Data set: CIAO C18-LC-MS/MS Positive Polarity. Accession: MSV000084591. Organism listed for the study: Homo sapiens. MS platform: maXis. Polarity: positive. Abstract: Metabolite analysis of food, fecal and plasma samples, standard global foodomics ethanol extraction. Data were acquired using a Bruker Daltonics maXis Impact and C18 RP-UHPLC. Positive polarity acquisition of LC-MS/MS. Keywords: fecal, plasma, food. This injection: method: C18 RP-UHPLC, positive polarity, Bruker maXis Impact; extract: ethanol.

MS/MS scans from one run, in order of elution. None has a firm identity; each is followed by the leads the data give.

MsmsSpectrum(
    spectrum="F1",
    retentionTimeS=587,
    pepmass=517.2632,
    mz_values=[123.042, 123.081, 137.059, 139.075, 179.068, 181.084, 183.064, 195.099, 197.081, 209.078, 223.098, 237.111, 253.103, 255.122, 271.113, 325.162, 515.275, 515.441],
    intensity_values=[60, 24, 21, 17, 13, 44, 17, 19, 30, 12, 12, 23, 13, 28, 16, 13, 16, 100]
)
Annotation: No annotation.

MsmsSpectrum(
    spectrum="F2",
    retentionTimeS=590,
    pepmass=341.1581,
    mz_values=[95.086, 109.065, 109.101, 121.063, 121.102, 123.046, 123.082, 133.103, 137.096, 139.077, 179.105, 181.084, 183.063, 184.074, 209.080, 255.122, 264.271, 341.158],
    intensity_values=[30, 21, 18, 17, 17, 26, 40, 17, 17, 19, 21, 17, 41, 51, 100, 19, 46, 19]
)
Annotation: Neutral losses: C6H10O5 to 179.105. Low-mass fragments fit 133.103 C10H13+.

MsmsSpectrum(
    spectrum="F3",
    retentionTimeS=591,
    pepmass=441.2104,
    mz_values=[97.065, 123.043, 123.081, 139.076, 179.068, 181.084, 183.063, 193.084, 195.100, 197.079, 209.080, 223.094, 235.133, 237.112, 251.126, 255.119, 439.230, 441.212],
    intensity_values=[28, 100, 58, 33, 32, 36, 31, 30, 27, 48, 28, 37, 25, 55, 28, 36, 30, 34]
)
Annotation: Ion C20H34NaO9+, likely [M+Na]+ of C20H34O9; structure open. This scan alone may not settle the call.
